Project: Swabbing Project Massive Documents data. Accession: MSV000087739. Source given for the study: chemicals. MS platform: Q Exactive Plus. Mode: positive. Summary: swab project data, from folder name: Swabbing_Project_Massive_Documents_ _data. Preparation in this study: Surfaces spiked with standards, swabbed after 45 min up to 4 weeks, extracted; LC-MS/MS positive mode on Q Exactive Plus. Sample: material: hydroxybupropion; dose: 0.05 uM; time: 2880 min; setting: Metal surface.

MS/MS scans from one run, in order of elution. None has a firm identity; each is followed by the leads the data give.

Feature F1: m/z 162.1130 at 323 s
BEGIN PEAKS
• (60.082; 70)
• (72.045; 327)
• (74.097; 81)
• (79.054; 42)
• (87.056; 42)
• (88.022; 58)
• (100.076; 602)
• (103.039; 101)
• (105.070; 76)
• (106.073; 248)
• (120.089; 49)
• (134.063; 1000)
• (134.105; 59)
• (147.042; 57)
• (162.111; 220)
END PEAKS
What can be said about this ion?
Composition C7H16NO3+; not identified further.

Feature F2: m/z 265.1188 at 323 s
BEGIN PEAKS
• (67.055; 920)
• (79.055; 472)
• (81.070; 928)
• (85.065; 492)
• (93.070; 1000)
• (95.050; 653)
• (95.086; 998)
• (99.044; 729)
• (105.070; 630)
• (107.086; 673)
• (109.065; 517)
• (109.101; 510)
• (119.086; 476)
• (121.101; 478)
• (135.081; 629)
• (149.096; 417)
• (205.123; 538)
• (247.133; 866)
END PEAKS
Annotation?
Best ion formula, uncertain: C13H17N2O4+. This scan alone may not settle the call.
Peak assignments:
- 67.055 = C5H7+
- 79.055 = C6H7+
- 81.070 = C6H9+
- 85.065 = C5H9O+
- 93.070 = C7H9+
- 95.050 = C6H7O+
- 95.086 = C7H11+
- 99.044 = C5H7O2+
- 105.070 = C8H9+
- 107.086 = C8H11+
- 109.065 = C7H9O+
- 109.101 = C8H13+
- 119.086 = C9H11+
- 121.101 = C9H13+
- 135.081 = C9H11O+
- 149.096 = C10H13O+
Structure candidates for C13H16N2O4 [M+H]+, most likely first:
- 17% Phenylacetylglutamine, NC(=O)CCC(NC(=O)Cc1ccccc1)C(=O)O
- 83% not listed

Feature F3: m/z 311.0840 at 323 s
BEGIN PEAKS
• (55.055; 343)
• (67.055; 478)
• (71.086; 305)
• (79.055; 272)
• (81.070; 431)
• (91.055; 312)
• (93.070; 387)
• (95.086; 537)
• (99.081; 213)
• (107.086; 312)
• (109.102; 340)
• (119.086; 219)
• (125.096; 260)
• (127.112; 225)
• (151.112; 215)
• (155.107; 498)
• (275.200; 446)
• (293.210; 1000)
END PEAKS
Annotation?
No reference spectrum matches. Formula: undetermined. Fragments with one fitting formula: 119.086 C9H11+, 109.102 C8H13+, 107.086 C8H11+, 95.086 C7H11+, 93.070 C7H9+, 91.055 C7H7+, 81.070 C6H9+, 79.055 C6H7+, 71.086 C5H11+, 67.055 C5H7+, 55.055 C4H7+.

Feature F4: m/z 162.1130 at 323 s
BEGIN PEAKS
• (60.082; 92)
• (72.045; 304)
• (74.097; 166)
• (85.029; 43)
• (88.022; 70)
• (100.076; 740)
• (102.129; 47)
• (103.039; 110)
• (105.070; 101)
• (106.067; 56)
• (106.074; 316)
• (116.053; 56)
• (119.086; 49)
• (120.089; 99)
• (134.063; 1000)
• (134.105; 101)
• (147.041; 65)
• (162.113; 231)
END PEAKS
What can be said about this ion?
Composition C7H16NO3+; not identified further.

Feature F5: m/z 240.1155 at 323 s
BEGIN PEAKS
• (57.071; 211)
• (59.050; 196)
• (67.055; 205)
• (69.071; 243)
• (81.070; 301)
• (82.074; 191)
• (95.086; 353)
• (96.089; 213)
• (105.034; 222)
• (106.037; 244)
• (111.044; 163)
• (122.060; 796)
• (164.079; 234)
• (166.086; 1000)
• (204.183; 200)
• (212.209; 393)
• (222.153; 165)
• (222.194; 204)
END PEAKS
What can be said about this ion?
Best ion formula, uncertain: C13H19ClNO+. This scan alone may not settle the call.
Peak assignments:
- 57.071 = C4H9+
- 59.050 = C3H7O+
- 67.055 = C5H7+
- 69.071 = C5H9+
- 81.070 = C6H9+
- 95.086 = C7H11+
- 105.034 = C7H5O+
- 122.060 = C7H8NO+

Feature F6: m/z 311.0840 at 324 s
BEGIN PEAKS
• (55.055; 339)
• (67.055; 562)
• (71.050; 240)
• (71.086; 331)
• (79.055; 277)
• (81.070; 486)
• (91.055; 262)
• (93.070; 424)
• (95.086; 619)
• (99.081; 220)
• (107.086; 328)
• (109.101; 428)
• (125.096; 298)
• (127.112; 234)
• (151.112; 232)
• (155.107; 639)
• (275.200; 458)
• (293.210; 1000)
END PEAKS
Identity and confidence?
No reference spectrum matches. Formula: undetermined. Fragments with one fitting formula: 109.101 C8H13+, 107.086 C8H11+, 95.086 C7H11+, 93.070 C7H9+, 91.055 C7H7+, 81.070 C6H9+, 79.055 C6H7+, 71.086 C5H11+, 71.050 C4H7O+, 67.055 C5H7+, 55.055 C4H7+.

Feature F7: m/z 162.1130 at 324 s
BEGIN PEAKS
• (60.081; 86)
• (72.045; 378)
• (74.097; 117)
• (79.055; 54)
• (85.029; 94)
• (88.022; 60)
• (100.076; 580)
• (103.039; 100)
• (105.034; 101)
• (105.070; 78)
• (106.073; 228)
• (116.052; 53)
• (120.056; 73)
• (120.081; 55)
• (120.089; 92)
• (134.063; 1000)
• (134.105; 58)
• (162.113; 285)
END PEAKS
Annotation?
Composition C7H16NO3+; not identified further.

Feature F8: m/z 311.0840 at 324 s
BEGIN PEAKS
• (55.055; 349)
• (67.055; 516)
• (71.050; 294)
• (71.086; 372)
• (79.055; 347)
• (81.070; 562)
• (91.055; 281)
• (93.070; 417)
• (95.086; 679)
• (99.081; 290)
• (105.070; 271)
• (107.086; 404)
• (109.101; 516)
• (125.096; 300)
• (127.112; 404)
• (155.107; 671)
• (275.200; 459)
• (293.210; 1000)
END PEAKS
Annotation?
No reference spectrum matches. Formula: undetermined. Fragments with one fitting formula: 109.101 C8H13+, 107.086 C8H11+, 105.070 C8H9+, 95.086 C7H11+, 93.070 C7H9+, 91.055 C7H7+, 81.070 C6H9+, 79.055 C6H7+, 71.086 C5H11+, 71.050 C4H7O+, 67.055 C5H7+, 55.055 C4H7+.

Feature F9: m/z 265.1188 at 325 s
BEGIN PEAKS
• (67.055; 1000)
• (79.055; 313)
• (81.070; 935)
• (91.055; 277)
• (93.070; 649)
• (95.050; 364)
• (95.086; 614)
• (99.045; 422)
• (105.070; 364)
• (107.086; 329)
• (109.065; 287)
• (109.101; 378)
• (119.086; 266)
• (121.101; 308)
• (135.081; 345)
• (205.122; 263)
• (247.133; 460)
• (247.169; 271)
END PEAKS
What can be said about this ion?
Best ion formula, uncertain: C13H17N2O4+. This scan alone may not settle the call.
Peak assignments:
- 67.055 = C5H7+
- 79.055 = C6H7+
- 81.070 = C6H9+
- 91.055 = C7H7+
- 93.070 = C7H9+
- 95.050 = C6H7O+
- 95.086 = C7H11+
- 99.045 = C5H7O2+
- 105.070 = C8H9+
- 107.086 = C8H11+
- 109.065 = C7H9O+
- 109.101 = C8H13+
- 119.086 = C9H11+
- 121.101 = C9H13+
- 135.081 = C9H11O+
Structure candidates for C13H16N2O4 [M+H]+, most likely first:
- 17% Phenylacetylglutamine, NC(=O)CCC(NC(=O)Cc1ccccc1)C(=O)O
- 83% not listed

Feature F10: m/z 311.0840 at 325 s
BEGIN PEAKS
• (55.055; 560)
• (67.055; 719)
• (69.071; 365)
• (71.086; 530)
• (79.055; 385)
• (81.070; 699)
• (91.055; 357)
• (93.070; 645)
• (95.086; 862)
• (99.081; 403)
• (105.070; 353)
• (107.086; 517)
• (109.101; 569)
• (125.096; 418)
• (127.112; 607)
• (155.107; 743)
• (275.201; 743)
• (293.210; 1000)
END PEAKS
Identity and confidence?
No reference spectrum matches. Formula: undetermined. Fragments with one fitting formula: 109.101 C8H13+, 107.086 C8H11+, 105.070 C8H9+, 95.086 C7H11+, 93.070 C7H9+, 91.055 C7H7+, 81.070 C6H9+, 79.055 C6H7+, 71.086 C5H11+, 69.071 C5H9+, 67.055 C5H7+, 55.055 C4H7+.

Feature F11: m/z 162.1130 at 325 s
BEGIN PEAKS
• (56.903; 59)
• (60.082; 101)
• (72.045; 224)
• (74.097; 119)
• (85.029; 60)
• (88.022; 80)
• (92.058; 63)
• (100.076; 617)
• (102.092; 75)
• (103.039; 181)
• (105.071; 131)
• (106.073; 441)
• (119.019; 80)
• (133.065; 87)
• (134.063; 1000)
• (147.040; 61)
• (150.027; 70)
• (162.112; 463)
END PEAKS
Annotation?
Composition C7H16NO3+; not identified further.

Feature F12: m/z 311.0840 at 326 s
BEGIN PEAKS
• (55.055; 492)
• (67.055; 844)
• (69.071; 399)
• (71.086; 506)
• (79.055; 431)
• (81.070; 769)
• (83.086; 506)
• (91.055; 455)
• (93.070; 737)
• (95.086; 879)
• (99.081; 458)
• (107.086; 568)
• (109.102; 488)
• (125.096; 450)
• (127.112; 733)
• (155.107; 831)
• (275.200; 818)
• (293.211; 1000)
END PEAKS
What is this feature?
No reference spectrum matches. Formula: undetermined. Fragments with one fitting formula: 109.102 C8H13+, 107.086 C8H11+, 95.086 C7H11+, 93.070 C7H9+, 91.055 C7H7+, 83.086 C6H11+, 81.070 C6H9+, 79.055 C6H7+, 71.086 C5H11+, 69.071 C5H9+, 67.055 C5H7+, 55.055 C4H7+.

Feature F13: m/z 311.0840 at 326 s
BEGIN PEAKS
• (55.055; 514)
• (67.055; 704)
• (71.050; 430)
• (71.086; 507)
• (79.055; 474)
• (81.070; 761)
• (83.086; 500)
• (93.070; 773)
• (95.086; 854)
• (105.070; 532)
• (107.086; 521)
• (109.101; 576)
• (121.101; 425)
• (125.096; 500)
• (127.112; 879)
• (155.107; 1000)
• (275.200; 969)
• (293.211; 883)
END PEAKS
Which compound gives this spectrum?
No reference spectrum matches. Formula: undetermined. Fragments with one fitting formula: 109.101 C8H13+, 107.086 C8H11+, 105.070 C8H9+, 95.086 C7H11+, 93.070 C7H9+, 83.086 C6H11+, 81.070 C6H9+, 79.055 C6H7+, 71.086 C5H11+, 71.050 C4H7O+, 67.055 C5H7+, 55.055 C4H7+.

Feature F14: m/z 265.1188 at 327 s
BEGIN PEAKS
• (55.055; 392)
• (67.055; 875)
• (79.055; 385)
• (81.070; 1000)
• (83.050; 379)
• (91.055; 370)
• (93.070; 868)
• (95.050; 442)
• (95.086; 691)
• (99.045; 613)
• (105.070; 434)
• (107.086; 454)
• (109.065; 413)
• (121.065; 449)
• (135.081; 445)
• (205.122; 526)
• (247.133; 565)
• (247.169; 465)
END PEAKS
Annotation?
Best ion formula, uncertain: C13H17N2O4+. This scan alone may not settle the call.
Peak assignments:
- 55.055 = C4H7+
- 67.055 = C5H7+
- 79.055 = C6H7+
- 81.070 = C6H9+
- 83.050 = C5H7O+
- 91.055 = C7H7+
- 93.070 = C7H9+
- 95.050 = C6H7O+
- 95.086 = C7H11+
- 99.045 = C5H7O2+
- 105.070 = C8H9+
- 107.086 = C8H11+
- 109.065 = C7H9O+
- 121.065 = C8H9O+
- 135.081 = C9H11O+
Structure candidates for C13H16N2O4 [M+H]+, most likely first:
- 17% Phenylacetylglutamine, NC(=O)CCC(NC(=O)Cc1ccccc1)C(=O)O
- 83% not listed

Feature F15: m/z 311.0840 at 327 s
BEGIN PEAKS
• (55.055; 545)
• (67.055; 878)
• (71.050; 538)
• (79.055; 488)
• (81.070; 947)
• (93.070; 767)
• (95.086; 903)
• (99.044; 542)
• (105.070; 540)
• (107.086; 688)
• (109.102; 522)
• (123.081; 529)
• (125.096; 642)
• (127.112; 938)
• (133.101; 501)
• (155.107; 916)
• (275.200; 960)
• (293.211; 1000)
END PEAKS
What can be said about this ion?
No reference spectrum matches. Formula: undetermined. Fragments with one fitting formula: 109.102 C8H13+, 107.086 C8H11+, 105.070 C8H9+, 95.086 C7H11+, 93.070 C7H9+, 81.070 C6H9+, 79.055 C6H7+, 71.050 C4H7O+, 67.055 C5H7+, 55.055 C4H7+.
